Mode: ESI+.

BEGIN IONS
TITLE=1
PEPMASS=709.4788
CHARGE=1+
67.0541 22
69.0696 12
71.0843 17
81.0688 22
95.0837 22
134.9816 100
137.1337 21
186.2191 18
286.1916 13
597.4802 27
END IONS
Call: C38H71NaO8P+; most likely C38H71O8P as [M+Na]+. No structure assigned. Likely class: Glycerophospholipids. RT 503 s.
Peak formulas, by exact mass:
67.0541 = C5H7+
69.0696 = C5H9+
71.0843 = C5H11+
81.0688 = C6H9+
134.9816 = CH5NaO4P+
Chance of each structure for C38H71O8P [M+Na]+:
CCCCCC=CCC=CCCCCCCCC(=O)OC(COC(=O)CCCCCCCCCCCCCCC)COP(=O)(O)OC 0.30
CCCCCCC=CCC=CCCCCCCCC(=O)OC(COC(=O)CCCCCCCCCCCCCC)COP(=O)(O)OC 0.08
CCCCC=CCC=CCCCCCCCC(=O)OC(COC(=O)CCCCCCCCCCCCCCCC)COP(=O)(O)OC 0.04
CCCCCC=CCC=CCCCCCCCCCC(=O)OC(COC(=O)CCCCCCCCCCCCC)COP(=O)(O)OC 0.04
CCCCCC=CCC=CCCCCCCCC(=O)OCC(COP(=O)(O)OC)OC(=O)CCCCCCCCCCCCCCC (in silico) 0.03
other 0.51

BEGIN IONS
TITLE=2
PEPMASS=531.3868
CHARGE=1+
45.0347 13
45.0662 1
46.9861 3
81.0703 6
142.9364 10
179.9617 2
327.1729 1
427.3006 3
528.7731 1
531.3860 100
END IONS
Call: Best ion formula, uncertain: C27H56NaO8+. Another ion of the same compound would help confirm this. RT 504 s.

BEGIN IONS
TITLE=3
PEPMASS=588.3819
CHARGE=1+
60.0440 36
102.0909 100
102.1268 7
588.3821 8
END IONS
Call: Small ions: 102.1268 C6H16N+, 60.0440 C2H6NO+. No confident formula. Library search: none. RT 515 s.

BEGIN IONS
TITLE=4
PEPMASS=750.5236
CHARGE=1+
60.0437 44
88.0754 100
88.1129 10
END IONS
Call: Small ions: 88.1129 C5H14N+, 88.0754 C4H10NO+, 60.0437 C2H6NO+. Ranked ion formulas (unconfirmed): C39H77NO10P+, score 0.17. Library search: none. RT 520 s.

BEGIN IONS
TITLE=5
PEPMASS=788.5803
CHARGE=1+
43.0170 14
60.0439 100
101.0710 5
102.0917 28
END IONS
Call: Small ions: 102.0917 C5H12NO+, 60.0439 C2H6NO+, 43.0170 C2H3O+. No confident formula. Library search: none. RT 554 s.

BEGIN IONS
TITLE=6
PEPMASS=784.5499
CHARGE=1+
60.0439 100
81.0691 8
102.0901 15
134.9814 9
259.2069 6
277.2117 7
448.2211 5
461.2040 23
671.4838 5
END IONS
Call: Best ion formula, uncertain: C43H79NO9P+. RT 585 s.
Peak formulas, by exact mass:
60.0439 = C2H6NO+
81.0691 = C6H9+
102.0901 = C5H12NO+
259.2069 = C18H27O+

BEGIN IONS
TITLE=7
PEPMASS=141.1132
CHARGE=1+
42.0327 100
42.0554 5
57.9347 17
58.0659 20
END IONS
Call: Tentatively Methenamine, C1N2CN3CN1CN(C2)C3 (C6H12N4, [M+H]+). RT 589 s.
Peak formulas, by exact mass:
42.0327 = C2H4N+ (C4H9N3 lost)
58.0659 = C3H8N+ (C3H5N3 lost)
Chance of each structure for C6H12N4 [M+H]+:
Methenamine, C1N2CN3CN1CN(C2)C3 0.65
1,3,5-triazatricyclo[3.3.1.03,7]nonan-7-amine, NC12CN3CN(CN1C3)C2 0.09
N,N-dimethyl-1-(2-methyl-1,2,4-triazol-3-yl)methanamine, CN(C)Cc1ncnn1C 0.04
other 0.22

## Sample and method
Source: Thapsia garganica
Preparation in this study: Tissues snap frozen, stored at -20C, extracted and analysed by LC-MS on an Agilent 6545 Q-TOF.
Study: Thapsia Chemical Defense
Accession: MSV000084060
